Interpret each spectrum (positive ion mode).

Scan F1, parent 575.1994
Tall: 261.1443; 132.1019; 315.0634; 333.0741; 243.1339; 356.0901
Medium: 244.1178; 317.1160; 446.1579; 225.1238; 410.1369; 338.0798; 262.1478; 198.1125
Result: Precursor loses C5H7NO3 to 446.1579. Small ions: 132.1019 C6H14NO2+. Ranked ion formulas (unconfirmed): C29H32N2NaO9+ (97% of fragment height). Eluted at 1.2 min.

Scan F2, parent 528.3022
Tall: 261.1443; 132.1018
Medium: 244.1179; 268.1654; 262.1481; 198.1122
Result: Ion formula probably C24H42N5O8+. Eluted at 1.2 min.
Assigned peaks: 132.1018 C6H14NO2+ | 198.1122 C10H16NO3+ | 244.1179 C11H18NO5+ | 261.1443 C11H21N2O5+ | 268.1654 C13H22N3O3+

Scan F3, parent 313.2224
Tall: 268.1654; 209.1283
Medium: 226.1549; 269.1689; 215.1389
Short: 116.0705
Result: Precursor loses C2H7N to 268.1654. Ranked ion formulas (unconfirmed): C15H29N4O3+ (87% of fragment height). Eluted at 1.2 min.

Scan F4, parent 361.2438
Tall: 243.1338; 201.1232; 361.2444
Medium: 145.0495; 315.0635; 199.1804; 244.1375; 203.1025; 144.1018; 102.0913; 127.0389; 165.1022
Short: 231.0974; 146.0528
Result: Likely CC(=O)N(O)CCCCCNC(=O)CCC(=O)N(O)CCCCCN (C16H32N4O5, [M+H]+). Likely class: Fatty Acyls. Eluted at 1.3 min.
Assigned peaks: 102.0913 C5H12NO+ | 127.0389 C6H7O3+ | 144.1018 C7H14NO2+ from *CCCCCN(O)C(C)=O | 145.0495 C6H9O4+ | 165.1022 C9H13N2O+ loss of C7H20N2O4 | 199.1804 C11H23N2O+ loss of C5H10N2O4 | 201.1232 C9H17N2O3+ loss of C7H16N2O2 | 203.1025 C8H15N2O4+ loss of C8H18N2O | 231.0974 C9H15N2O5+ loss of C7H18N2 | 243.1338 C11H19N2O4+ from *C(=O)CCC(=O)NCCCCCN(O)C(C)=O | 361.2444 C16H33N4O5+ (precursor)
Ranked candidates for C16H32N4O5 [M+H]+: 73% CC(=O)N(O)CCCCCNC(=O)CCC(=O)N(O)CCCCCN | 27% other

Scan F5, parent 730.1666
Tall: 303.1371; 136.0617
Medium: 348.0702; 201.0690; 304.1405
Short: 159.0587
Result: Likely 3'-dephospho-acetyl-coenzyme A, CC(=O)SCCNC(=O)CCNC(=O)C(O)C(C)(C)COP(=O)(O)OP(=O)(O)OCC1OC(n2cnc3c(N)ncnc32)C(O)C1O (C23H37N7O14P2S, [M+H]+). Likely class: Fatty Acyls. Eluted at 1.4 min.
Assigned peaks: 136.0617 C5H6N5+ protonated adenine | 159.0587 C6H11N2OS+
Ranked candidates for C23H37N7O14P2S [M+H]+: 72% 3'-dephospho-acetyl-coenzyme A, CC(=O)SCCNC(=O)CCNC(=O)C(O)C(C)(C)COP(=O)(O)OP(=O)(O)OCC1OC(n2cnc3c(N)ncnc32)C(O)C1O | 28% other

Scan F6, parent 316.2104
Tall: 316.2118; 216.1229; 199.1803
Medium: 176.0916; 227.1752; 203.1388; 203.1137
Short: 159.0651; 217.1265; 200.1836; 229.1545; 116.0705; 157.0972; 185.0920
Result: Ion formula probably C16H30NO5+. Eluted at 1.4 min.
Assigned peaks: 116.0705 C5H10NO2+ | 159.0651 C7H11O4+ loss of C9H19NO | 176.0916 C7H14NO4+ loss of C9H16O | 216.1229 C10H18NO4+ loss of C6H12O | 316.2118 C16H30NO5+ (precursor)
Ranked candidates for C16H29NO5 [M+H]+: 20% COC(=O)CCC(=O)OCCN1C(C)(C)CC(O)CC1(C)C | 8% C=C(CC(=O)OC)OOCCN1C(C)(C)CC(O)CC1(C)C | 72% other

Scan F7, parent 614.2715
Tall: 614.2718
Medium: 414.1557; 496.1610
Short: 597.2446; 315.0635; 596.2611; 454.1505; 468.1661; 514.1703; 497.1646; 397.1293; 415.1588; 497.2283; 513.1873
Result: Precursor loses NH3 to 597.2446, H2O to 596.2611. Ranked ion formulas (unconfirmed): C31H40N3O10+ (92% of fragment height). Eluted at 1.6 min.

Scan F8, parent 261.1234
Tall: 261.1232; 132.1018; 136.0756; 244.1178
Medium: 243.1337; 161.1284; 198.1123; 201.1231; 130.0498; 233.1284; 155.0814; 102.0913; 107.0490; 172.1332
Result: Ion formula C14H17N2O3+; adduct and structure open. Eluted at 1.6 min.

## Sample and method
Acquired on: Q Exactive
Preparation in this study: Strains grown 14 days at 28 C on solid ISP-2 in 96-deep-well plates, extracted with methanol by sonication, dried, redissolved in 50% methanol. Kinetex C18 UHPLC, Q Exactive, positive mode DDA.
Sample: method: C18 reversed phase, positive mode DDA, Q Exactive; run type: pooled QC
Data set: 100 actinobacteria strains in ISP-2 media
MassIVE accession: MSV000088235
